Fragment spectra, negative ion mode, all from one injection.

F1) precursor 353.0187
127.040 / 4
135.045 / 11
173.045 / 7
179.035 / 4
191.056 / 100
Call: Candidate ion formulas, none certain: C11H13O11S- (96% of fragment height); C11H15O9P2- (96% of fragment height). The spectrum may be mixed. Observed at 182 s. CE 30.

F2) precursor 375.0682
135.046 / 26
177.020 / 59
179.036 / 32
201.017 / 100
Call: Tentatively Cryptochlorogenic acid, O=C(C=Cc1ccc(O)c(O)c1)OC1C(O)CC(O)(C(=O)O)CC1O (C16H18O9, [M+Na-2H]-). Likely class: Organooxygen compounds. Another ion of the same compound would help confirm this. (p = 0.54). Observed at 136 s. CE 30.
Peaks:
201.017: C9H6NaO4- (C7H10O5 lost)
179.036: C9H7O4- (C7H9NaO5 lost)
177.020: C9H5O4- (C7H11NaO5 lost)
135.046: C8H7O2-

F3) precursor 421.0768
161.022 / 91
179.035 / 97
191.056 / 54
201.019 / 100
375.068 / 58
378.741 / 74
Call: Tentative composition C17H18NaO11-. Another ion of the same compound would help confirm this. (p = 0.66). Observed at 170 s. CE 30.
Peaks:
375.068: C16H16NaO9- (CH2O2 lost)
191.056: C7H11O6-
179.035: C9H7O4-
161.022: C7H6NaO3-

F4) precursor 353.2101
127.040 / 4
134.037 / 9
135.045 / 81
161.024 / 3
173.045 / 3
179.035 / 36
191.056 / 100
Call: Candidate ion formulas, none certain: C16H34O6P- (91% of fragment height). If right, neutral C16H35O6P, [M-H]-. The spectrum may be mixed. Observed at 81 s. CE 30.

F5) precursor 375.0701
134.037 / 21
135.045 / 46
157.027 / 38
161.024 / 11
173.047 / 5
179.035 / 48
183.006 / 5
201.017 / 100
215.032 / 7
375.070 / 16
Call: Likely Chlorogenic Acid, O=C(C=Cc1ccc(O)c(O)c1)OC1CC(O)(C(=O)O)CC(O)C1O (C16H18O9, [M+Na-2H]-). Another ion of the same compound would help confirm this. (p = 0.80). Observed at 84 s. CE 30.
Peaks:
375.070: precursor
215.032: C10H8NaO4- (C6H8O5 lost)
201.017: C9H6NaO4- (C7H10O5 lost)
179.035: C9H7O4- caffeate
161.024: C9H5O3- (*C(=O)C=Cc1ccc(O)c(O)c1)
157.027: C8H6NaO2-
135.045: C8H7O2- (*C=Cc1ccc(O)c(O)c1)
134.037: C8H6O2-•

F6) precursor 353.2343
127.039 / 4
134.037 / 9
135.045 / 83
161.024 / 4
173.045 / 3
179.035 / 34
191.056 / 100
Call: The ion is C20H33O5-. (p = 0.94) The spectrum may be mixed. Observed at 79 s. CE 30.
Structure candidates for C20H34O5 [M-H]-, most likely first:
CC1CCC2(CO)C(C(=O)O)=CCCC2C1(C)CCC(CO)CCO, p=0.16
other, p=0.84
Peaks:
179.035: C9H7O4- (C11H26O lost)
161.024: C9H5O3- (C11H28O2 lost)
135.045: C8H7O2-

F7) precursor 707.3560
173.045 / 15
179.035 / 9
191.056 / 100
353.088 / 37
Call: No confident match or formula. The spectrum may be mixed. Observed at 184 s. CE 30.

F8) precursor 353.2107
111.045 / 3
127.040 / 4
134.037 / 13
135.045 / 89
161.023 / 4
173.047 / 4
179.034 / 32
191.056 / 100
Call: Candidate ion formulas, none certain: C16H34O6P- (83% of fragment height). If right, neutral C16H35O6P, [M-H]-. The spectrum may be mixed. Observed at 103 s. CE 30.

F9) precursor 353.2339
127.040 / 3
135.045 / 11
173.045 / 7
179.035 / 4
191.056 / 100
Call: The ion is C20H33O5-. Much of the strong signal is not assigned to this ion. The spectrum may be mixed. Observed at 187 s. CE 30.

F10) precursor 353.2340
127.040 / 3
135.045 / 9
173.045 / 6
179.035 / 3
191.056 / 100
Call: The ion is C20H33O5-. Much of the strong signal is not assigned to this ion. The spectrum may be mixed. Observed at 177 s. CE 30.

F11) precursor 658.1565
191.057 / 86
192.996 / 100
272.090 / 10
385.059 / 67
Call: Tentative composition C26H32N3O15S-. (p = 0.66). Observed at 180 s. CE 30.
Structure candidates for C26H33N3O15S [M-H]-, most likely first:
NC(CCC(=O)NC(CSc1cc(C=CC(=O)OC2CC(O)(C(=O)O)CC(O)C2O)cc(O)c1O)C(=O)NCC(=O)O)C(=O)O (in silico), p=0.10
NC(CCC(=O)NC(CSc1c(C=CC(=O)OC2CC(O)(C(=O)O)CC(O)C2O)ccc(O)c1O)C(=O)NCC(=O)O)C(=O)O (in silico), p=0.06
other, p=0.84
Peaks:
385.059: C16H17O9S-
192.996: C9H5O3S-
191.057: C7H11O6-

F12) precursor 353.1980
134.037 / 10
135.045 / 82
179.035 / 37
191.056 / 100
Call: Candidate ion formulas, none certain: C19H29O6- (82% of fragment height). If right, neutral C19H30O6, [M-H]-. Assuming C19H29O6-: fragments: 191.056 C7H11O6-, 179.035 C9H7O4-, 135.045 C8H7O2-. The spectrum may be mixed. Observed at 99 s. CE 30.

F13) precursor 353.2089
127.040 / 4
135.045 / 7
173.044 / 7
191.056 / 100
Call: Candidate ion formulas, none certain: C16H34O6P- (78% of fragment height). The spectrum may be mixed. Observed at 172 s. CE 30.

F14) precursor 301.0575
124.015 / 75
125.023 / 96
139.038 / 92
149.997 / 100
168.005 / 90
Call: The ion is C12H13O9-. This scan alone may not settle the call. Observed at 63 s. CE 30.

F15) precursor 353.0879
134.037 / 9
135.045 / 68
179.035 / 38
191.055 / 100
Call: Likely Chlorogenic Acid, O=C(C=Cc1ccc(O)c(O)c1)OC1CC(O)(C(=O)O)CC(O)C1O (C16H18O9, [M-H]-). (p = 0.86). Observed at 113 s. CE 30.
Structure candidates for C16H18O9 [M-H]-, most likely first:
Chlorogenic Acid, O=C(C=Cc1ccc(O)c(O)c1)OC1CC(O)(C(=O)O)CC(O)C1O, p=0.86
Cryptochlorogenic acid, O=C(C=Cc1ccc(O)c(O)c1)OC1C(O)CC(O)(C(=O)O)CC1O, p=0.04
other, p=0.10
Peaks:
191.055: C7H11O6- quinate
179.035: C9H7O4- caffeate
135.045: C8H7O2- (*C=Cc1ccc(O)c(O)c1)

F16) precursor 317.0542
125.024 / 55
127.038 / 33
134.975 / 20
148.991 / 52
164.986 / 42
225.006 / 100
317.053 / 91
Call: Tentative composition C9H17O10S-. (p = 0.73). Observed at 54 s. CE 30.
Structure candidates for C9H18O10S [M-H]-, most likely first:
O=S(=O)(O)CC1OC(OCC(O)CO)C(O)C(O)C1O, p=0.35
O=S(=O)(O)CC1OC(OC(CO)CO)C(O)C(O)C1O, p=0.25
other, p=0.40
Peaks:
317.053: precursor
225.006: C6H9O7S- (C3H8O3 lost)
164.986: C4H5O5S- (C5H12O5 lost)
148.991: C4H5O4S- (C5H12O6 lost)
134.975: C3H3O4S- (C6H14O6 lost)
125.024: C6H5O3- (C3H12O7S lost)

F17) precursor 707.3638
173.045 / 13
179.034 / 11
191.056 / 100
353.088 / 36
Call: Candidate ion formulas, none certain: C37H55O13- (90% of fragment height). The spectrum may be mixed. Observed at 178 s. CE 30.

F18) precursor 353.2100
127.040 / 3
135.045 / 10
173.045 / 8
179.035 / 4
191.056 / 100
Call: Candidate ion formulas, none certain: C16H34O6P- (100% of fragment height). If right, neutral C16H35O6P, [M-H]-. The spectrum may be mixed. Observed at 183 s. CE 30.

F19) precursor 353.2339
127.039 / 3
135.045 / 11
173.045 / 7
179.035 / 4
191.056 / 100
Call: The ion is C20H33O5-. Much of the strong signal is not assigned to this ion. The spectrum may be mixed. Observed at 178 s. CE 30.

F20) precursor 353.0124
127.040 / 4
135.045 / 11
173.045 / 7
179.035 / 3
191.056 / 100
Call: Reads as multiply charged ion. Another ion of the same compound would help confirm this. (p = 0.90) The spectrum may be mixed. Observed at 184 s. CE 30.

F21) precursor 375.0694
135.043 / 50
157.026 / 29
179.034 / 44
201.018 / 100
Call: The ion is C16H16NaO9-. Likely class: Cinnamic acids and derivatives. Another ion of the same compound would help confirm this. (p = 0.98). Observed at 104 s. CE 30.
Peaks:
179.034: C9H7O4- (C7H9NaO5 lost)
157.026: C8H6NaO2-
135.043: C6H8NaO2-

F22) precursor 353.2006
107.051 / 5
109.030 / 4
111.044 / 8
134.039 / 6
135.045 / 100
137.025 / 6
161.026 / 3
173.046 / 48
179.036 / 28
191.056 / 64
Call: Candidate ion formulas, none certain: C16H33O6S- (67% of fragment height). The spectrum may be mixed. Observed at 126 s. CE 30.

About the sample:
Species: Ipomoea batatas
Mass spectrometer: Shimadzu LCMS-9030
Material: leaves
Extract: 80% methanol
Strain: Jane
Method: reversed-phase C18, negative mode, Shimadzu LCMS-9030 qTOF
Sample: sample source: leaves Biological Replication
Dataset: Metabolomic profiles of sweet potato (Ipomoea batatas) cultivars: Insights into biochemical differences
